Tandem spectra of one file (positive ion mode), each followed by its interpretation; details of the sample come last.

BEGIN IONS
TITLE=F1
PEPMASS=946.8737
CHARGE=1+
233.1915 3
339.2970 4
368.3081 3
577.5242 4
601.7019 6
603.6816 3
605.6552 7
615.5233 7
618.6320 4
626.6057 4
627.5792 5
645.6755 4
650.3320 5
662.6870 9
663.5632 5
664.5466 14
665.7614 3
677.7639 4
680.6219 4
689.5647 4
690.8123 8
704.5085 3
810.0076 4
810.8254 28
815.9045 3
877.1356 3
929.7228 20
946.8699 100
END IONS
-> Best ion formula, uncertain: C60H116NO6+. Observed at 4129 s.

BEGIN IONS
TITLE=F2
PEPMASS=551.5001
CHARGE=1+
123.0618 10
137.0829 10
151.1175 6
165.1368 5
221.1809 12
239.1778 100 C18H23+
239.8135 7
495.2946 22
END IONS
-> Composition C35H67O4+; not identified further. This scan alone may not settle the call. Observed at 4144 s.

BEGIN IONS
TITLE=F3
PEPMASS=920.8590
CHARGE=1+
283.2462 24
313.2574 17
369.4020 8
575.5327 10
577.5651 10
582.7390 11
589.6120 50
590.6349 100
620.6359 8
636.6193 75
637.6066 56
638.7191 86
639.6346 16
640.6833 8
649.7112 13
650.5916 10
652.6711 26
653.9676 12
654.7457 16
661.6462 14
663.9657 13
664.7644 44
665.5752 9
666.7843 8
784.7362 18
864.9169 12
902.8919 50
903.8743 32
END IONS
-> Best ion formula, uncertain: C58H114NO6+. Observed at 4145 s.

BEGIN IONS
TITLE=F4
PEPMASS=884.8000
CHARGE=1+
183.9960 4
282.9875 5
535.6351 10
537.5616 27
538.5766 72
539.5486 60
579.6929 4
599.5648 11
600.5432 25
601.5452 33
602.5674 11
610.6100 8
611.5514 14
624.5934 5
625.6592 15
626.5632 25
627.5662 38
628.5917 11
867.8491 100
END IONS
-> Best ion formula, uncertain: C57H106NO5+. Another ion of the same compound would help confirm this. Observed at 4147 s.

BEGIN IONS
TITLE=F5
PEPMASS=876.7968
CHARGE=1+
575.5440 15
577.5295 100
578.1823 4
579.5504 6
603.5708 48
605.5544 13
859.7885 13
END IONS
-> Best ion formula, uncertain: C55H106NO6+. This scan alone may not settle the call. Observed at 4157 s.

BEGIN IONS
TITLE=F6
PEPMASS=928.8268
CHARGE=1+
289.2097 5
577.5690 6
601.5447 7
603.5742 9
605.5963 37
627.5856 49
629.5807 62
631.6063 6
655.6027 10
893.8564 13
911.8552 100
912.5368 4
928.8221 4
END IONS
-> Composition C59H110NO6+; not identified further. This scan alone may not settle the call. Observed at 4157 s.

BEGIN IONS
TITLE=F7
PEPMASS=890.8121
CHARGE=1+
563.5516 6
577.5524 36 C38H73O3+
591.5555 100
592.1741 5
603.5715 34
617.5754 24
873.7989 18
890.8246 9
END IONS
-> Composition C56H108NO6+; not identified further. Likely class: Glycerolipids. This scan alone may not settle the call. Observed at 4158 s.

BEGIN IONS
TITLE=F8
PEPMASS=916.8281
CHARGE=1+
589.5698 12
603.5838 56
617.5856 100 C41H77O3+
631.6149 8
634.5864 5
899.8517 32
END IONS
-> Best ion formula, uncertain: C58H110NO6+. Observed at 4159 s.

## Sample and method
Sample origin: Homo sapiens
Mass spectrometer: LTQ Orbitrap Velos
Study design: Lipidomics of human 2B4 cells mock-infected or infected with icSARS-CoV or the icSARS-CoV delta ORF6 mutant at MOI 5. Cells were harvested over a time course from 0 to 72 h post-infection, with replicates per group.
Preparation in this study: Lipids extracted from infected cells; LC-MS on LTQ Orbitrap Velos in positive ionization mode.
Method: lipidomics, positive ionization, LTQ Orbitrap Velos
Strain: 2B4
Treatment: mock infection
Time: 72 h post-infection
Dose: MOI 5
Material: cells
Dataset: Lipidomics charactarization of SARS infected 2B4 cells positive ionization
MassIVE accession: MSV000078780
